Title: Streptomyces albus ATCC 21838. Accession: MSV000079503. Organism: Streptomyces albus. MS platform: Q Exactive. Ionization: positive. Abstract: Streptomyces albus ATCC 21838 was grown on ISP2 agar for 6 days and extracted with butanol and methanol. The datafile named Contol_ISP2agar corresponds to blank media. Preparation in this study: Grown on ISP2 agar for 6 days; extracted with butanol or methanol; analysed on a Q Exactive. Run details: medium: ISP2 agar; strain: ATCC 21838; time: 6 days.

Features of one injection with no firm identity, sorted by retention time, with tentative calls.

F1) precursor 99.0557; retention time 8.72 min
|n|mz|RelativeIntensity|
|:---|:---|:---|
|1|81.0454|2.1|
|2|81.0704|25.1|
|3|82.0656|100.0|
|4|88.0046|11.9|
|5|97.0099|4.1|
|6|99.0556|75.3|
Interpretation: Ion formula C4H7N2O+; adduct and structure open. May be an in-source fragment. Some main peaks are unassigned, so the spectrum may be mixed.

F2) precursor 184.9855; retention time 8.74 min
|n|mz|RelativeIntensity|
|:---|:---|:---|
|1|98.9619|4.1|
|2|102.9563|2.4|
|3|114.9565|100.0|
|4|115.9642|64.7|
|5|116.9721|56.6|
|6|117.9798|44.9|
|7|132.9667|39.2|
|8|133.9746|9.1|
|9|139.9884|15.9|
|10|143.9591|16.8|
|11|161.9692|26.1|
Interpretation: Reads as inorganic or metal-containing ion.

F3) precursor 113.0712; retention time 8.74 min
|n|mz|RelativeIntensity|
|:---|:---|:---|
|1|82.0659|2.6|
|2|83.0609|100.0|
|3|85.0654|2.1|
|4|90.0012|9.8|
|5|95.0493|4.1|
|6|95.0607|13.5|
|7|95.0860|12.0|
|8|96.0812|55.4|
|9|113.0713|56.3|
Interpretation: Ion C5H9N2O+, likely [M+H]+ of C5H8N2O; structure open.
Fragment ions: 113.0713 C5H9N2O+ (precursor) | 95.0607 C5H7N2+ loss of H2O | 83.0609 C4H7N2+ loss of CH2O
Structure candidates for C5H8N2O [M+H]+, most likely first: (1-methylpyrazol-4-yl)methanol, Cn1cc(CO)cn1: 0.07 | 2H-pyrimidin-1-ylmethanol, OCN1C=CC=NC1: 0.05 | (2-methylpyrazol-3-yl)methanol, Cn1nccc1CO: 0.04 | (4-methylpyrazol-1-yl)methanol, Cc1cnn(CO)c1: 0.04 | none of these: 0.80

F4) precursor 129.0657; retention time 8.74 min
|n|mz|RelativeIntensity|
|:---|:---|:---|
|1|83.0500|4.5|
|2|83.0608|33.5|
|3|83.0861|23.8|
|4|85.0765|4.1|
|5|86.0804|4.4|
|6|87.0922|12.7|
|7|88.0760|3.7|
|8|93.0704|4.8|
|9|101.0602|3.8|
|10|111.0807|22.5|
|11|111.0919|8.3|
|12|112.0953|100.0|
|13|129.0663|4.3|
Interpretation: Tentative composition C5H9N2O2+. Some main peaks are unassigned, so the spectrum may be mixed.

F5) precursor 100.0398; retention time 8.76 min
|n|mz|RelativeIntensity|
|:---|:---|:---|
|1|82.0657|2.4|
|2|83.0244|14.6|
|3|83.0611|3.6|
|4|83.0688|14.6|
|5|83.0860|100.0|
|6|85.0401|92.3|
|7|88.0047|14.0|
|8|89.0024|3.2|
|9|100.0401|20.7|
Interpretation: Unassigned.

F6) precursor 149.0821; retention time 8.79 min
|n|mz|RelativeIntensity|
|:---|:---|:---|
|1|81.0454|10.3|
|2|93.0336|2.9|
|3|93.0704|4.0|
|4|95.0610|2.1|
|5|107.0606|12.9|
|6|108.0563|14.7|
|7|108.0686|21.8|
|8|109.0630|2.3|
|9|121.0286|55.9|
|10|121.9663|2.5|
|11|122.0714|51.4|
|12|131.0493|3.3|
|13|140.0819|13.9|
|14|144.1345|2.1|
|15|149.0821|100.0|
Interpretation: Ion C7H9N4+, likely [M+H]+ of C7H8N4; structure open.
Fragment ions: 149.0821 C7H9N4+ (precursor) | 122.0714 C6H8N3+ loss of HCN | 108.0686 C6H8N2+• | 108.0563 C5H6N3+ loss of C2H3N | 107.0606 C6H7N2+ loss of CH2N2 | 81.0454 C4H5N2+ loss of C3H4N2

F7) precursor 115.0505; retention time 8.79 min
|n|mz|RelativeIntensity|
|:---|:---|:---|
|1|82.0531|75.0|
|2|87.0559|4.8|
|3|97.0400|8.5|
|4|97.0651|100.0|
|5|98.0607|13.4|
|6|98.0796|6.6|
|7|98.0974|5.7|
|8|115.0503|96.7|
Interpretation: Tentative composition C4H7N2O2+.

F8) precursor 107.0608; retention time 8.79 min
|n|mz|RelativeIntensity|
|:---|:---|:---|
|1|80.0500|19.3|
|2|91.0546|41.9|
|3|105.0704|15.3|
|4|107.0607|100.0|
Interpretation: Tentative composition C6H7N2+. May be an in-source fragment.

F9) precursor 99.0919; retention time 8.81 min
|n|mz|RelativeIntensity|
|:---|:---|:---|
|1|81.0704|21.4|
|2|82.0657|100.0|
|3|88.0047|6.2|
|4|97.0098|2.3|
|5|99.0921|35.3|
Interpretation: Tentative composition C5H11N2+.
Fragment ions: 99.0921 C5H11N2+ (precursor) | 82.0657 C5H8N+ loss of NH3

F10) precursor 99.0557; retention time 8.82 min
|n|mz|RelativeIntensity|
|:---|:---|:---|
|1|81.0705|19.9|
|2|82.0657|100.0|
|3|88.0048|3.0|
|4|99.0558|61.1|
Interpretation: Ion formula C4H7N2O+; adduct and structure open. May be an in-source fragment. Some main peaks are unassigned, so the spectrum may be mixed.

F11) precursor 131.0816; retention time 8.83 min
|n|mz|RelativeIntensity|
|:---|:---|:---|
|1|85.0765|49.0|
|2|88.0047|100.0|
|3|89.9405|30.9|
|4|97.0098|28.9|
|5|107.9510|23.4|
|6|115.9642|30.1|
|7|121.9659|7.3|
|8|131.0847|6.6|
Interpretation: Tentative composition C5H11N2O2+. Some main peaks are unassigned, so the spectrum may be mixed.

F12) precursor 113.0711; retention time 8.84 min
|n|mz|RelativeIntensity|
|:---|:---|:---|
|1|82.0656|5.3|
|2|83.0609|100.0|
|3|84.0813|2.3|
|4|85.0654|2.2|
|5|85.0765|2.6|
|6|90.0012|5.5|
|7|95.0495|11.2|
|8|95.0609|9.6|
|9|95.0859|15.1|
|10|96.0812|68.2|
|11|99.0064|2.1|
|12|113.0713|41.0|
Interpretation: Ion C5H9N2O+, likely [M+H]+ of C5H8N2O; structure open.
Fragment ions: 113.0713 C5H9N2O+ (precursor) | 95.0609 C5H7N2+ loss of H2O | 83.0609 C4H7N2+ loss of CH2O
Structure candidates for C5H8N2O [M+H]+, most likely first: (1-methylpyrazol-4-yl)methanol, Cn1cc(CO)cn1: 0.07 | 2H-pyrimidin-1-ylmethanol, OCN1C=CC=NC1: 0.05 | (2-methylpyrazol-3-yl)methanol, Cn1nccc1CO: 0.04 | (4-methylpyrazol-1-yl)methanol, Cc1cnn(CO)c1: 0.04 | none of these: 0.80

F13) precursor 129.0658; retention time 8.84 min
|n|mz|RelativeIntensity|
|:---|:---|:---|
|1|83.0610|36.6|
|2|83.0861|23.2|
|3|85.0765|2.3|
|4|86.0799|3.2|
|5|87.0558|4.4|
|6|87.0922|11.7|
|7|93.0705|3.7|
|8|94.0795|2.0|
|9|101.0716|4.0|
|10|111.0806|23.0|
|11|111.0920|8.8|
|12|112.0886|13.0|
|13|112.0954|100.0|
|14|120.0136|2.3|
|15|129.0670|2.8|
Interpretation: Tentative composition C5H9N2O2+. Some main peaks are unassigned, so the spectrum may be mixed.

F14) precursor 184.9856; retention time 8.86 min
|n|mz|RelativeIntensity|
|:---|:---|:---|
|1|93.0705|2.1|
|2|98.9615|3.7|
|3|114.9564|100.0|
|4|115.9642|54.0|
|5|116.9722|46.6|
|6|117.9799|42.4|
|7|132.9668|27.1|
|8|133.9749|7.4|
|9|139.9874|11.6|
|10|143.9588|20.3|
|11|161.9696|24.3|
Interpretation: Reads as inorganic or metal-containing ion.

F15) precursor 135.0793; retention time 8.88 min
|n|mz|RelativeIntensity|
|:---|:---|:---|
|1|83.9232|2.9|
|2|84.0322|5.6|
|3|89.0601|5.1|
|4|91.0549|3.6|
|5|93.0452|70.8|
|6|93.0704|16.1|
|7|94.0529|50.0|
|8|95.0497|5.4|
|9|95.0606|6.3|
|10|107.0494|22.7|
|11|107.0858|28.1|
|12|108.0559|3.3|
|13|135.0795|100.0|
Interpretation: Neutral losses: CO to 107.0858, C2H4 to 107.0494. Low-mass fragments fit 107.0858 C8H11+, 107.0494 C7H7O+, 95.0606 C5H7N2+, 95.0497 C6H7O+, 93.0704 C7H9+, 93.0452 C5H5N2+, 91.0549 C7H7+.

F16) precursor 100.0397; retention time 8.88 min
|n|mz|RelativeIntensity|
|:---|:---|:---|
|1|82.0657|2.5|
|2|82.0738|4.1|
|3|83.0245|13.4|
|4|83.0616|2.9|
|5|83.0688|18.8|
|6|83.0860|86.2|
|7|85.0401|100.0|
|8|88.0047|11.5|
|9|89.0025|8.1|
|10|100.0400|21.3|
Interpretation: No annotation.

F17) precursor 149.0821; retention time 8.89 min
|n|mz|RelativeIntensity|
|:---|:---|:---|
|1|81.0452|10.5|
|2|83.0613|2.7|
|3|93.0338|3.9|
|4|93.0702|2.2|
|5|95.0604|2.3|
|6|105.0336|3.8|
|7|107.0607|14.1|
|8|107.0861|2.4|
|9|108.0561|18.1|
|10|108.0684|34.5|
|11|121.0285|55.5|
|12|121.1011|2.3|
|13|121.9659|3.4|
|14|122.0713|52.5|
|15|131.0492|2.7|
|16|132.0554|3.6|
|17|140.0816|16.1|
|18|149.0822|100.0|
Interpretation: Ion formula C7H9N4+; adduct and structure open.
Fragment ions: 149.0822 C7H9N4+ (precursor) | 132.0554 C7H6N3+ loss of NH3 | 122.0713 C6H8N3+ loss of HCN | 108.0684 C6H8N2+• | 108.0561 C5H6N3+ loss of C2H3N | 107.0607 C6H7N2+ loss of CH2N2 | 95.0604 C5H7N2+ loss of C2H2N2 | 83.0613 C4H7N2+ loss of C3H2N2 | 81.0452 C4H5N2+ loss of C3H4N2

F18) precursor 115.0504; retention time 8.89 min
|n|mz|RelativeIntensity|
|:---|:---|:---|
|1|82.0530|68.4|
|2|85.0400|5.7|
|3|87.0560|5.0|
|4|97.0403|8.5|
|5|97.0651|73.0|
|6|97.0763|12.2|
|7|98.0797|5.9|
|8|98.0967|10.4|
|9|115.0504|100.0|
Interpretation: Ion C4H7N2O2+, likely [M+H]+ of C4H6N2O2; structure open.

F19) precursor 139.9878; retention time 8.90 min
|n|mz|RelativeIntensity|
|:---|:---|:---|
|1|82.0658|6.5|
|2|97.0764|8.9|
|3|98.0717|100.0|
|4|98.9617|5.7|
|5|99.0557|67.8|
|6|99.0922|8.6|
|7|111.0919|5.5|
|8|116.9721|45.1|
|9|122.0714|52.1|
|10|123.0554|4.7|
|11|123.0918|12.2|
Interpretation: Not annotated.

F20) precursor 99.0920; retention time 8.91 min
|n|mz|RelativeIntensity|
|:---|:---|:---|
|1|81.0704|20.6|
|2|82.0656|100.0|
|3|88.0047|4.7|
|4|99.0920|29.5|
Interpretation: Tentative composition C5H11N2+.
Fragment ions: 99.0920 C5H11N2+ (precursor) | 82.0656 C5H8N+ loss of NH3

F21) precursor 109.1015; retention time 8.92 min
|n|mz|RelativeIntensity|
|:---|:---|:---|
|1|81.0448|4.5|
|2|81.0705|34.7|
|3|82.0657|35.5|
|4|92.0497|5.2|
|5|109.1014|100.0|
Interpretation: Tentative composition C8H13+. A better scan would help confirm this.

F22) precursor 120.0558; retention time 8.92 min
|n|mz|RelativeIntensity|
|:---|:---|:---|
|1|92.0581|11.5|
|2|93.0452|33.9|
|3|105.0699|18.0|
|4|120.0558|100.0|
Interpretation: Ion C6H6N3+, likely [M+H]+ of C6H5N3; structure open.
Fragment ions: 120.0558 C6H6N3+ (precursor) | 93.0452 C5H5N2+ loss of HCN
Structure candidates for C6H5N3 [M+H]+, most likely first: 1H-imidazo[4,5-b]pyridine, c1cnc2nc[nH]c2c1: 0.05 | 7H-pyrrolo[2,3-d]pyrimidine, c1ncc2cc[nH]c2n1: 0.04 | Pyrazolopyrimidine, c1cnc2ccnn2c1: 0.03 | none of these: 0.88

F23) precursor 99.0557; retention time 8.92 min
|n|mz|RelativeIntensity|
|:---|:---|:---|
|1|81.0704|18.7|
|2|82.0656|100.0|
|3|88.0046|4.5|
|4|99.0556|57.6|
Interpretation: Tentative composition C4H7N2O+. A better scan would help confirm this. Some main peaks are unassigned, so the spectrum may be mixed.

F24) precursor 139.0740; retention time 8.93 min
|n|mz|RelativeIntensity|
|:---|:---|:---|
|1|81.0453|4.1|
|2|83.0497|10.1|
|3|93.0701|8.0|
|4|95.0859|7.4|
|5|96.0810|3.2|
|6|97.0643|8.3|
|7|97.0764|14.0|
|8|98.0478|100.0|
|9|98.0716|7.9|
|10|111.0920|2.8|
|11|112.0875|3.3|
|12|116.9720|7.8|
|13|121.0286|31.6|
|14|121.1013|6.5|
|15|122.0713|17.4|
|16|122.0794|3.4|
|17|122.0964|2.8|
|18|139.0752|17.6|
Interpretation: Low-mass fragments fit 122.0713 C6H8N3+, 98.0716 C4H8N3+, 97.0764 C5H9N2+, 95.0859 C7H11+, 93.0701 C7H9+, 83.0497 C5H7O+.

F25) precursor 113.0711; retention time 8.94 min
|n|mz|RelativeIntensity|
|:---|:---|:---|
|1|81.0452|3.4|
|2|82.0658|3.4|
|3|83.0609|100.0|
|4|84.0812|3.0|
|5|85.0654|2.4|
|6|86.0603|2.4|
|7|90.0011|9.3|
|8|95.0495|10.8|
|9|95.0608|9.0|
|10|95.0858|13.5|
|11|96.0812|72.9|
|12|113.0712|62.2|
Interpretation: Ion C5H9N2O+, likely [M+H]+ of C5H8N2O; structure open.
Fragment ions: 113.0712 C5H9N2O+ (precursor) | 95.0608 C5H7N2+ loss of H2O | 83.0609 C4H7N2+ loss of CH2O
Structure candidates for C5H8N2O [M+H]+, most likely first: (1-methylpyrazol-4-yl)methanol, Cn1cc(CO)cn1: 0.07 | 2H-pyrimidin-1-ylmethanol, OCN1C=CC=NC1: 0.05 | (2-methylpyrazol-3-yl)methanol, Cn1nccc1CO: 0.04 | (4-methylpyrazol-1-yl)methanol, Cc1cnn(CO)c1: 0.04 | none of these: 0.80
